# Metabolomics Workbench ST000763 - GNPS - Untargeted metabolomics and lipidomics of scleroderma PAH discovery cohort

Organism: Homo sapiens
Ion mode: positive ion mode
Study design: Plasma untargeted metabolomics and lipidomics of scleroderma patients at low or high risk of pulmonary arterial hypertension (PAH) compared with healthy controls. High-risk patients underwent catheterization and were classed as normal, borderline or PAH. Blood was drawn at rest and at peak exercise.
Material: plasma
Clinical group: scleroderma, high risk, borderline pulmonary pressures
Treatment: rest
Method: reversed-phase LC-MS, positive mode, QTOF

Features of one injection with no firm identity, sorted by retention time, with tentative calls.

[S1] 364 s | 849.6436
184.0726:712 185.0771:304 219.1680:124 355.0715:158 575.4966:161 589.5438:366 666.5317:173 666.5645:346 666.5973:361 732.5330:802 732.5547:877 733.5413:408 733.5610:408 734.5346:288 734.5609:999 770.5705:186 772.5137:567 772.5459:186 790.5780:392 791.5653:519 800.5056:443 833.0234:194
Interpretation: Ion formula probably C47H91N2NaO7P+. Another ion of the same compound would help confirm this. Estimated probability 0.67.
Assigned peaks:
791.5653 C43H81N2NaO7P+

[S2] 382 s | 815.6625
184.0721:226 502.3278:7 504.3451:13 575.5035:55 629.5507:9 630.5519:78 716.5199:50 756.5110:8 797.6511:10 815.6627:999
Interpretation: Likely formula C46H88NO7P ([M+NH4]+, ion C46H92N2O7P+). Estimated probability 0.82.
Assigned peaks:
184.0721 C5H15NO4P+
504.3451 C26H51NO6P+
575.5035 C37H67O4+
797.6511 C46H90N2O6P+
815.6627 precursor

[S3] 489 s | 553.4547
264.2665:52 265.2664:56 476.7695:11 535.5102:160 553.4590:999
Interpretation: Ion formula probably C35H62NaO3+. Another ion of the same compound would help confirm this.

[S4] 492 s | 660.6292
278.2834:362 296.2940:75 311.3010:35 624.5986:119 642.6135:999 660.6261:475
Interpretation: Ion formula probably C43H82NO3+. A better scan would help confirm this.

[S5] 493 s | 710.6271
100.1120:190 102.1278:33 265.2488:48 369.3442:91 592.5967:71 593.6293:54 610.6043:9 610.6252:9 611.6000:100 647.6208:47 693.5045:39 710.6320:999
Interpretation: Small ions: 102.1278 C6H16N+, 100.1120 C6H14N+.

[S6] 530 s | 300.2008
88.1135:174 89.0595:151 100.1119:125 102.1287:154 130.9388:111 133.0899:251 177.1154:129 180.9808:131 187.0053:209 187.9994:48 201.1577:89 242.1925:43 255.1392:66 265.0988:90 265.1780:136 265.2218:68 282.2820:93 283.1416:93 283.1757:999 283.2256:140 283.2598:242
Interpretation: Ion formula probably C12H30NO7+. The call may need more than this one scan.

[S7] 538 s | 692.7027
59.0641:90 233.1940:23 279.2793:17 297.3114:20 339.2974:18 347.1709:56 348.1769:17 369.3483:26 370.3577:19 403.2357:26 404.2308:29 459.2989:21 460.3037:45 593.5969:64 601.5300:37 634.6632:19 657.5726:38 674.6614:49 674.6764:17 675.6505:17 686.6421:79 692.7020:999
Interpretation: Unknown.

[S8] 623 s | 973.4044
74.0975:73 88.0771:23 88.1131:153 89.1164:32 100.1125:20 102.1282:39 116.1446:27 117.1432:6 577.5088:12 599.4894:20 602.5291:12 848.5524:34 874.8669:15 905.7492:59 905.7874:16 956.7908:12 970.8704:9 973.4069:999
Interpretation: Small ions: 102.1282 C6H16N+, 100.1125 C6H14N+, 88.1131 C5H14N+, 74.0975 C4H12N+.

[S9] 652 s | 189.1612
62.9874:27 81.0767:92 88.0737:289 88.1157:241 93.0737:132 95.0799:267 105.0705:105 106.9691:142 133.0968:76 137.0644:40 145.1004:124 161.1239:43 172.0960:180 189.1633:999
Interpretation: Small ions: 145.1004 C11H13+, 133.0968 C5H13N2O2+.

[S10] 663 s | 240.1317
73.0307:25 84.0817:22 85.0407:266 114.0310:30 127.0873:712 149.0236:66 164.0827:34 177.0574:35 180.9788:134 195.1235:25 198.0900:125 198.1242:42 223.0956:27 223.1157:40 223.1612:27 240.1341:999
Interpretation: Small ions: 127.0873 C6H11N2O+, 85.0407 C3H5N2O+.

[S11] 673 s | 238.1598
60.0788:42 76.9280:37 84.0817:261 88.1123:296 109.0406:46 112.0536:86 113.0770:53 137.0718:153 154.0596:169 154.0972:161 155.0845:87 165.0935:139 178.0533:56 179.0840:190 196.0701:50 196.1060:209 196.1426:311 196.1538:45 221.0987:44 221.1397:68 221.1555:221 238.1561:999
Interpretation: Small ions: 88.1123 C5H14N+.

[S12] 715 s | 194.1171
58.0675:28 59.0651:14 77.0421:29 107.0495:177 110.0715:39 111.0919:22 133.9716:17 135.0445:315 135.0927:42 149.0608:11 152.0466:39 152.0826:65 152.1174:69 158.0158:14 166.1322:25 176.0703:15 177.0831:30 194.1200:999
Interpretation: Precursor loses C3H9N to 135.0445. Ranked ion formulas (unconfirmed): C11H16NO2+ (35% of fragment height). The first would be C11H15NO2 as [M+H]+. If C11H16NO2+: peaks explained: 135.0445 C8H7O2+, 107.0495 C7H7O+.

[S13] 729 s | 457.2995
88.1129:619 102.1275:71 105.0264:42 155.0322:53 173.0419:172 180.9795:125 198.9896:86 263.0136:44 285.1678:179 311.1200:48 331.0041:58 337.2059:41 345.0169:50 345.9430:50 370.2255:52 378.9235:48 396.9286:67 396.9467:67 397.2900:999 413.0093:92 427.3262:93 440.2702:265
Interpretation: Small ions: 102.1275 C6H16N+, 88.1129 C5H14N+.

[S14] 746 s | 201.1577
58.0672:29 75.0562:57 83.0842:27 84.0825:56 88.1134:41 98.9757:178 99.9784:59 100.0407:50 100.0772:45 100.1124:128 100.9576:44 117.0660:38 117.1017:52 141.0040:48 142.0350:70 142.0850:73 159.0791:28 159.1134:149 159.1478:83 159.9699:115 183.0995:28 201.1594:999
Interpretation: Precursor loses C2H2O to 159.1478, C3H9N to 142.0850. Small ions: 117.1017 C5H13N2O+.
